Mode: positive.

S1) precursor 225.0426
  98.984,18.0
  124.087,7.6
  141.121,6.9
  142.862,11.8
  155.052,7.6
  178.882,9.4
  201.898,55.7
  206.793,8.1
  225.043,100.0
Reads as inorganic or metal-containing ion. It comes off at 7.1 min. Energy setting: 30.

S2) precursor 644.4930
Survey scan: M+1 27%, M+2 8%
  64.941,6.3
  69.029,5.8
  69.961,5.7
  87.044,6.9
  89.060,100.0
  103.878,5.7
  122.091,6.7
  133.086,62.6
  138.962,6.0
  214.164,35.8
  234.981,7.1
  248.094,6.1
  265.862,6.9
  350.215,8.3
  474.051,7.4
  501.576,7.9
Assigned ions: 133.086 C6H13O3+, 89.060 C4H9O2+. [M+NH4]+ of C32H66O11; probably CCCCCCCCCCCCOCCOCCOCCOCCOCCOCCOCCOCCOCCOCCO or a near isomer. It comes off at 7.1 min. Energy setting: 30.
Candidates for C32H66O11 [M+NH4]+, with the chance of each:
72% CCCCCCCCCCCCOCCOCCOCCOCCOCCOCCOCCOCCOCCOCCO
28% none of these

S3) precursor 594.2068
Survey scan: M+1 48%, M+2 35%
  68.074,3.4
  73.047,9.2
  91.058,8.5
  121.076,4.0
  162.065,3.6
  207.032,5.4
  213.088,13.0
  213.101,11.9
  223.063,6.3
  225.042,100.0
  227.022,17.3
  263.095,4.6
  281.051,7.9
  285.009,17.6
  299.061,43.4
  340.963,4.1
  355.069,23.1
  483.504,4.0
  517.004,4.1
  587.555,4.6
Reads as siloxane background ion. It comes off at 7.1 min. Energy setting: 30.

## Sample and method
Mass spectrometer: Thermo Q Exactive HF-X Orbitrap
Study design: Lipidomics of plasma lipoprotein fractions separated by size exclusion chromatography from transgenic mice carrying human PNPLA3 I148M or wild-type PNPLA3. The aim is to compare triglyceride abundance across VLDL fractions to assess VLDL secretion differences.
Run type: pooled QC
Method: reversed phase C30, polarity switching
Run details: sample source: Plasma VLDL Fraction; material: Blood (plasma); sec fraction: QC Pool
Title: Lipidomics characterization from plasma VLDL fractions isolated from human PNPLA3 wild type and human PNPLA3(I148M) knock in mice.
